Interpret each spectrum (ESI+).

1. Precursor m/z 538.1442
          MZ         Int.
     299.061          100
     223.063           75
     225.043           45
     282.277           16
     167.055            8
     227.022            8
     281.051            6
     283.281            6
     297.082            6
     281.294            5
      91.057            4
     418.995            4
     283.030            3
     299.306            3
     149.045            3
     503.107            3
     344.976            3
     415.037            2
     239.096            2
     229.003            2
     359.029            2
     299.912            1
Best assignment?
Likely siloxane background ion. Estimated probability 0.95. It comes off at 10.4 min.

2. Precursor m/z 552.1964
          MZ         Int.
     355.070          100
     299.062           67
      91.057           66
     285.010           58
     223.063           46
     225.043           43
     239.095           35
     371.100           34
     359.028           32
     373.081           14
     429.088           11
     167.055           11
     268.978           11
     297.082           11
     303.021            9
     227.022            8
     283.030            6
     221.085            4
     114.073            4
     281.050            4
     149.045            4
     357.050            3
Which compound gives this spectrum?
Likely siloxane background ion. Estimated probability 0.95. It comes off at 10.7 min.

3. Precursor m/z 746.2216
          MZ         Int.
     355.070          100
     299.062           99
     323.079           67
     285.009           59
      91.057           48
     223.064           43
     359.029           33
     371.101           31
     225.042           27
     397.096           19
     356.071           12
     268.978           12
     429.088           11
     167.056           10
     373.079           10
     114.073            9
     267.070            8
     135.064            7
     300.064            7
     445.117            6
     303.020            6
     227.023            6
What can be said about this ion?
Likely siloxane background ion. Estimated probability 0.95. It comes off at 10.5 min.

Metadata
Mass spectrometer: Q Exactive
Treatment: post-column ammonium acetate
Material: NIH natural product standard mixture
Study: IIN - NIH Natural Products Post-Column Salt-Addition
Tags: NIH Natural Product Library, MS/MS, Salt Adducts, Ion Identity Networking
Repository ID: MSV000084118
